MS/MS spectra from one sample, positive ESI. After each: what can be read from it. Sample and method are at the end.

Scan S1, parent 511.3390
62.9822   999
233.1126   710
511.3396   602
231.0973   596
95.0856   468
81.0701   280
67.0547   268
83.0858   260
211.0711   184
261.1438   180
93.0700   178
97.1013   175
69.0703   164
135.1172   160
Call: Low-mass fragments fit 135.1172 C10H15+, 97.1013 C7H13+, 95.0856 C7H11+, 93.0700 C7H9+, 83.0858 C6H11+, 81.0701 C6H9+, 69.0703 C5H9+, 67.0547 C5H7+. RT 406 s.

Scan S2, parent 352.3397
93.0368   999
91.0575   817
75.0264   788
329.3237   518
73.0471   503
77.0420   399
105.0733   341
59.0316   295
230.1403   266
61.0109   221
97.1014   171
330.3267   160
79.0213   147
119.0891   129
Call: Low-mass fragments fit 97.1014 C7H13+. RT 497 s.

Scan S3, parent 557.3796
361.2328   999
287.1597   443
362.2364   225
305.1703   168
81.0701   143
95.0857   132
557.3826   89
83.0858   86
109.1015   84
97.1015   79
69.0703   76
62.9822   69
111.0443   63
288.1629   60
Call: Low-mass fragments fit 111.0443 C6H7O2+, 109.1015 C8H13+, 97.1015 C7H13+, 95.0857 C7H11+, 83.0858 C6H11+, 81.0701 C6H9+, 69.0703 C5H9+. RT 405 s.

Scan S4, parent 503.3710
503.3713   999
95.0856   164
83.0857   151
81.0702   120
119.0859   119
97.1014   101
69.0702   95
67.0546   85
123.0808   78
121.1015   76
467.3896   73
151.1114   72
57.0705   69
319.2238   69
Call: Low-mass fragments fit 123.0808 C8H11O+, 121.1015 C9H13+, 119.0859 C9H11+, 97.1014 C7H13+, 95.0856 C7H11+, 83.0857 C6H11+, 81.0702 C6H9+, 69.0702 C5H9+, 67.0546 C5H7+. RT 417 s.

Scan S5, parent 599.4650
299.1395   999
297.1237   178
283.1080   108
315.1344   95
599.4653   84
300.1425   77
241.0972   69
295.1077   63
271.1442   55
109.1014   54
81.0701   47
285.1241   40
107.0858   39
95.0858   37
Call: Ion formula C36H64NaO5+; adduct and structure open. Another ion of the same compound would help confirm this. RT 437 s.

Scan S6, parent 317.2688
95.0856   999 C7H11+
97.1013   790 C7H13+
81.0701   784 C6H9+
69.0702   780 C5H9+
71.0859   733 C5H11+
83.0857   661 C6H11+
57.0704   637 C4H9+
109.1014   521 C8H13+
97.0649   480 C6H9O+
67.0547   380 C5H7+
101.0599   374 C5H9O2+
245.2265   352 C18H29+
123.1172   352 C9H15+
263.2369   346 C18H31O+
Call: [M+H]+ of C18H36O4; probably 9,10-Dihydroxystearic acid, CCCCCCCCC(O)C(O)CCCCCCCC(=O)O or a near isomer. Class: Fatty Acyls. Estimated probability 0.81. RT 423 s.

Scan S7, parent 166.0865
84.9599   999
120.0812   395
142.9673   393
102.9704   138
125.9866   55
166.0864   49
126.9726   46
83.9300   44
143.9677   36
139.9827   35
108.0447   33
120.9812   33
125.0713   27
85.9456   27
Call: Ion formula C9H12NO2+; adduct and structure open. Some main peaks are unassigned, so the spectrum may be mixed. RT 550 s.

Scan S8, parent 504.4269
83.0858   999 C6H11+
69.0703   962 C5H9+
97.1014   939 C7H13+
153.1277   933 C10H17O+
281.2477   931
263.2374   839 C18H31O+
95.0857   832 C7H11+
299.2584   691 C18H35O3+
135.1173   679 C10H15+
245.2267   638 C18H29+
81.0701   583 C6H9+
171.1383   511 C10H19O2+
57.0704   500 C4H9+
111.1171   482 C8H15+
Call: Ion formula probably C28H58NO6+. Another ion of the same compound would help confirm this. Estimated probability 0.86. RT 402 s.

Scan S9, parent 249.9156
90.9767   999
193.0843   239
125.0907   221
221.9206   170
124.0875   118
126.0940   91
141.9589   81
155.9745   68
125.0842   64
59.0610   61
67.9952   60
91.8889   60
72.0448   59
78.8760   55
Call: Reads as inorganic or metal-containing ion. Estimated probability 0.80. RT 499 s.

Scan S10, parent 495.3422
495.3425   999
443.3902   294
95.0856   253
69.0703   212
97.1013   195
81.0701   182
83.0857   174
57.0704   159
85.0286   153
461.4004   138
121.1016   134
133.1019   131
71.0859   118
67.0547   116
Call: Low-mass fragments fit 121.1016 C9H13+, 97.1013 C7H13+, 95.0856 C7H11+, 85.0286 C4H5O2+, 83.0857 C6H11+, 81.0701 C6H9+, 71.0859 C5H11+, 69.0703 C5H9+, 67.0547 C5H7+, 57.0704 C4H9+. RT 436 s.

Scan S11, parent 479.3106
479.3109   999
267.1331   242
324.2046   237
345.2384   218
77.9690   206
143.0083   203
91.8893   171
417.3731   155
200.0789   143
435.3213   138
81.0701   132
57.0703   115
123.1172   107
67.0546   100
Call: Losses from the precursor: CO2 to 435.3213. Low-mass fragments fit 123.1172 C9H15+, 81.0701 C6H9+, 67.0546 C5H7+, 57.0703 C4H9+. RT 411 s.

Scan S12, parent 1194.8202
219.1747   999 C15H23O+
163.1117   310 C11H15O+
107.0496   144 C7H7O+
259.1705   129 C17H23O2+
205.1228   110 C13H17O2+
83.0495   101 C5H7O+
220.1786   86
1189.4902   79
149.0603   77 C9H9O2+
432.1619   69
314.3615   63
563.2264   61
731.7308   60 C49H95O3+
474.5773   58
Call: [M+NH4]+ of C73H108O12; a weak lead is Antioxidant 1010, CC(C)(C)c1cc(CCC(=O)OCC(COC(=O)CCc2cc(C(C)(C)C)c(O)c(C(C)(C)C)c2)(COC(=O)CCc2cc(C(C)(C)C)c(O)c(C(C)(C)C)c2)COC(=O)CCc2cc(C(C)(C)C)c(O)c(C(C)(C)C)c2)cc(C(C)(C)C)c1O or something close to it. Estimated probability 0.65. RT 487 s.
Chance of each structure for C73H108O12 [M+NH4]+: Antioxidant 1010, CC(C)(C)c1cc(CCC(=O)OCC(COC(=O)CCc2cc(C(C)(C)C)c(O)c(C(C)(C)C)c2)(COC(=O)CCc2cc(C(C)(C)C)c(O)c(C(C)(C)C)c2)COC(=O)CCc2cc(C(C)(C)C)c(O)c(C(C)(C)C)c2)cc(C(C)(C)C)c1O, p=0.44; none of these, p=0.56

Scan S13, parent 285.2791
57.0704   999 C4H9+
71.0859   647 C5H11+
243.1132   457
285.2791   353 C18H37O2+ precursor
89.0599   331
69.0703   285 C5H9+
85.1014   251 C6H13+
103.0754   216 C5H11O2+
55.0548   196 C4H7+
83.0857   187 C6H11+
81.0701   166 C6H9+
97.1013   146 C7H13+
95.0856   136 C7H11+
121.1016   112 C9H13+
Call: [M+H]+ of C18H36O2; a weak lead is stearic acid, CCCCCCCCCCCCCCCCCC(=O)O or something close to it. Estimated probability 0.50. RT 442 s.
Chance of each structure for C18H36O2 [M+H]+: stearic acid, CCCCCCCCCCCCCCCCCC(=O)O, p=0.50; ethyl hexadecanoate, CCCCCCCCCCCCCCCC(=O)OCC, p=0.06; none of these, p=0.44

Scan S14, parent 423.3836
95.0856   999 C7H11+
97.1013   988 C7H13+
83.0857   881 C6H11+
81.0701   860 C6H9+
69.0702   722 C5H9+
57.0704   670 C4H9+
67.0546   548 C5H7+
109.1014   512 C8H13+
71.0859   493 C5H11+
405.3726   382 C27H49O2+
111.1169   365 C8H15+
55.0548   348 C4H7+
123.1171   331 C9H15+
135.1172   240 C10H15+
Call: Likely the lipid MG 24:1 (C27H52O4, [M+H-H2O]+). Estimated probability 0.74. RT 421 s.

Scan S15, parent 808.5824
146.9821   999 C2H5NaO4P+
86.0965   599 C5H12N+
184.0738   404
81.0701   114 C6H9+
95.0856   110 C7H11+
67.0546   67 C5H7+
57.0704   62 C4H9+
83.0857   53 C6H11+
69.0702   48 C5H9+
109.1013   42 C8H13+
97.1013   39
55.0548   34
125.0000   32
71.0859   32
Call: Ion formula probably C44H84NNaO8P+. Estimated probability 0.52. RT 409 s.

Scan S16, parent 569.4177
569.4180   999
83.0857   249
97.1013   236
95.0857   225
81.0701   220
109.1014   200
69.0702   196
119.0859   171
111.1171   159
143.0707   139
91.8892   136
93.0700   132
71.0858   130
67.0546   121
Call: Low-mass fragments fit 143.0707 C7H11O3+, 119.0859 C9H11+, 111.1171 C8H15+, 109.1014 C8H13+, 97.1013 C7H13+, 95.0857 C7H11+, 93.0700 C7H9+, 83.0857 C6H11+, 81.0701 C6H9+, 71.0858 C5H11+, 69.0702 C5H9+, 67.0546 C5H7+. Candidate ion formulas, none certain: C31H57N2O7+ 0.17. RT 437 s.

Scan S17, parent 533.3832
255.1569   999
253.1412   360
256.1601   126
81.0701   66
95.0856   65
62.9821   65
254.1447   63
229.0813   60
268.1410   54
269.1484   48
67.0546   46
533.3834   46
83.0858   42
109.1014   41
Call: Low-mass fragments fit 95.0856 C7H11+, 81.0701 C6H9+. RT 409 s.

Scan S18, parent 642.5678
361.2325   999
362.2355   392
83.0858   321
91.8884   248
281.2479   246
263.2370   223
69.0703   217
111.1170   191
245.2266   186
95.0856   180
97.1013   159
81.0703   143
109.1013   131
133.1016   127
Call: Low-mass fragments fit 133.1016 C10H13+, 111.1170 C8H15+, 109.1013 C8H13+, 97.1013 C7H13+, 95.0856 C7H11+, 83.0858 C6H11+, 81.0703 C6H9+, 69.0703 C5H9+. RT 456 s.

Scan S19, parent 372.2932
372.2937   999 C21H42NO2S+ precursor
268.3000   370 C18H38N+
95.0857   316 C7H11+
81.0701   290 C6H9+
87.0264   267 C4H7S+
83.0858   246 C6H11+
109.1015   245 C8H13+
326.2882   236 C20H40NS+
69.0703   220 C5H9+
97.1014   186 C7H13+
57.0704   150 C4H9+
76.0220   147 C2H6NS+
355.2663   137 C21H39O2S+
90.9766   100
Call: C21H42NO2S+; most likely C21H41NO2S as [M+H]+. No structure assigned. This scan alone may not settle the call. Estimated probability 0.85. RT 414 s.
Chance of each structure for C21H41NO2S [M+H]+: CCCCCCCCCCCCCCCCCC1NC(C(=O)O)CS1 (in silico), p=0.16; none of these, p=0.84

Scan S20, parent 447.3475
90.9767   999
447.3466   676 C28H47O4+ precursor
95.0856   432 C7H11+
81.0701   393 C6H9+
429.3365   332 C28H45O3+
411.3260   309 C28H43O2+
121.1015   288 C9H13+
109.1014   280 C8H13+
93.0699   262 C7H9+
133.1017   239 C10H13+
69.0702   236 C5H9+
161.1323   211 C12H17+
83.0858   210 C6H11+
403.3573   208 C27H47O2+
Call: Ion formula probably C28H47O4+. Estimated probability 0.89. RT 408 s.

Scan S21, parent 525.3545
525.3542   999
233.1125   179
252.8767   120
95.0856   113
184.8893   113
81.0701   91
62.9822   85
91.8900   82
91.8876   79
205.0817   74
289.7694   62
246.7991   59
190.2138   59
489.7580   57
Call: Low-mass fragments fit 95.0856 C7H11+, 81.0701 C6H9+. RT 410 s.

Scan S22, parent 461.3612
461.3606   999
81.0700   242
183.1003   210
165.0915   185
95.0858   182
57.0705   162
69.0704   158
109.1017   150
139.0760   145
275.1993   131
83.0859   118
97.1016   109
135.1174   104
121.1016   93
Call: Low-mass fragments fit 165.0915 C10H13O2+, 139.0760 C8H11O2+, 135.1174 C10H15+, 121.1016 C9H13+, 109.1017 C8H13+, 97.1016 C7H13+, 95.0858 C7H11+, 83.0859 C6H11+, 81.0700 C6H9+, 69.0704 C5H9+. RT 415 s.

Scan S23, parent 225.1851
90.9767   999
189.1643   558 C14H21+
95.0856   354 C7H11+
81.0701   312 C6H9+
69.0703   311 C5H9+
109.1014   292 C8H13+
207.1748   291 C14H23O+
133.1016   277
97.1013   268 C7H13+
83.0857   218 C6H11+
55.0548   180 C4H7+
119.0858   179 C9H11+
107.0857   171 C8H11+
147.1172   166 C11H15+
Call: Ion formula C14H25O2+; adduct and structure open. Estimated probability 1.00. RT 417 s.

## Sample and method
Sample origin: Homo sapiens
Instrument: Q Exactive
Study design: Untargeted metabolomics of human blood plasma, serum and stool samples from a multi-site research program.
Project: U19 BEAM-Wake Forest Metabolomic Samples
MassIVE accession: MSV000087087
